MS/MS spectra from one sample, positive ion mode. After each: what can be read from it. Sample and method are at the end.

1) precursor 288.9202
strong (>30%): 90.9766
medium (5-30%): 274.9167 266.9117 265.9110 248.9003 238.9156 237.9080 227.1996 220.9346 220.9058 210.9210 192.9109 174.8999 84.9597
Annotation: Likely inorganic or metal-containing ion. Estimated probability 0.80. Retention 0.2 min.

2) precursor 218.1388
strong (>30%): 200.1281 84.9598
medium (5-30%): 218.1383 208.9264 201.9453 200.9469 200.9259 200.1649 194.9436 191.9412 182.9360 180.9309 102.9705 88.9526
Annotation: Tentative composition C10H20NO4+. Retention 0.2 min.

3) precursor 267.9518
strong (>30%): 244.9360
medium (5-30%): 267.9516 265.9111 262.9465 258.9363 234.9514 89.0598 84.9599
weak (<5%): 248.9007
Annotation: Likely inorganic or metal-containing ion. Estimated probability 0.80. Retention 0.2 min.

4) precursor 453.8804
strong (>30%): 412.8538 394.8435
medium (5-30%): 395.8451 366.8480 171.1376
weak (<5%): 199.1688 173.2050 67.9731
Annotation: Likely inorganic or metal-containing ion. Estimated probability 0.80. Retention 0.2 min.

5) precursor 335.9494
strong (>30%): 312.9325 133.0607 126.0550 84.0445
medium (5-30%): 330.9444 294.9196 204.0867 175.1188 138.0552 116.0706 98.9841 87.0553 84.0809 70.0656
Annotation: Likely inorganic or metal-containing ion. A better scan would help confirm this. Estimated probability 0.78. Retention 0.2 min.

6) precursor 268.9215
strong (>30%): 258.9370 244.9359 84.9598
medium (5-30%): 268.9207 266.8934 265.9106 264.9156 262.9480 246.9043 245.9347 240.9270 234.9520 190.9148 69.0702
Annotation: Likely inorganic or metal-containing ion. Estimated probability 0.80. Retention 0.2 min.

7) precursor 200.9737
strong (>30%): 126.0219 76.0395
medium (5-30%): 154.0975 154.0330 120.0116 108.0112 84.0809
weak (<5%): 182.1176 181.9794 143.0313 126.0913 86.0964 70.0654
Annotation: Unknown. Retention 0.2 min.

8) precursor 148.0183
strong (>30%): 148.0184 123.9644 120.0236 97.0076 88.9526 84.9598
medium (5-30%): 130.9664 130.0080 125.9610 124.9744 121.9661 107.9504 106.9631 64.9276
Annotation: Precursor loses H2O to 130.0080, CO to 120.0236. Retention 0.2 min.

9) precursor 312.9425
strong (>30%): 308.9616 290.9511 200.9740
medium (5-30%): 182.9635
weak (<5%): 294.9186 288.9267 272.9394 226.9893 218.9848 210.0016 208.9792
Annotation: Likely inorganic or metal-containing ion. Estimated probability 0.80. Retention 0.2 min.

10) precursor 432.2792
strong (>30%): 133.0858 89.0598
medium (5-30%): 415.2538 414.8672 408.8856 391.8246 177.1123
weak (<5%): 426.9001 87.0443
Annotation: [M+NH4]+ of C18H38O10, probably Nonaethylene glycol, OCCOCCOCCOCCOCCOCCOCCOCCOCCO. Class: Organooxygen compounds. Estimated probability 0.85. Retention 0.2 min.
Annotated peaks: 89.0598 = C4H9O2+ from *CCOCCO; 177.1123 = C8H17O4+ from *CCOCCOCCOCCO; 415.2538 = C18H39O10+ loss of NH3
Candidates for C18H38O10 [M+NH4]+, with the chance of each: Nonaethylene glycol, OCCOCCOCCOCCOCCOCCOCCOCCOCCO: 0.85; none of these: 0.15

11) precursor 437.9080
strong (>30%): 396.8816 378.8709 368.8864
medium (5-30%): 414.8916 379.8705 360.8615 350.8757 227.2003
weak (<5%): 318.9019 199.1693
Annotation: Likely inorganic or metal-containing ion. Estimated probability 0.80. Retention 0.2 min.

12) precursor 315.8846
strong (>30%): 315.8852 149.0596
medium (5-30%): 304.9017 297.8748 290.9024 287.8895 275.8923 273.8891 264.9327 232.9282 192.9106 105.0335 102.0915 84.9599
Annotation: Likely inorganic or metal-containing ion. Estimated probability 0.80. Retention 0.2 min.

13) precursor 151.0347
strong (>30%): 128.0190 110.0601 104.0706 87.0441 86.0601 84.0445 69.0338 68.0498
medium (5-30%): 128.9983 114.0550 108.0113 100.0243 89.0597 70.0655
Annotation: Probably not a sample metabolite as such: magnesium adduct ion, MgC5H7N2O2+. A better scan would help confirm this. Estimated probability 0.73. Retention 0.2 min.

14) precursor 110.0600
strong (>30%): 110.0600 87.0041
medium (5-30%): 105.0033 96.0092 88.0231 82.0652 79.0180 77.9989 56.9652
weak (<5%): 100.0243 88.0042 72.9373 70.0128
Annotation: Tentative composition C6H8NO+. A better scan would help confirm this. Much of the strong signal is not assigned to this ion. Retention 0.2 min.

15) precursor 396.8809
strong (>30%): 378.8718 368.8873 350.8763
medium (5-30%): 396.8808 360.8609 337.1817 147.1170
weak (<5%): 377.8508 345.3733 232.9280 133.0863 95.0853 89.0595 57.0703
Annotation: Likely inorganic or metal-containing ion. Estimated probability 0.80. Retention 0.2 min.

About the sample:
Source: Homo sapiens
Mass spectrometer: Q Exactive
Study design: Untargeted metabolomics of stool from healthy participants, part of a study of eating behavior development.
Material: stool
Extract: ethanol-water (9:1)
Method: C18 RP-UHPLC, Q Exactive, positive mode
Clinical group: healthy
Title: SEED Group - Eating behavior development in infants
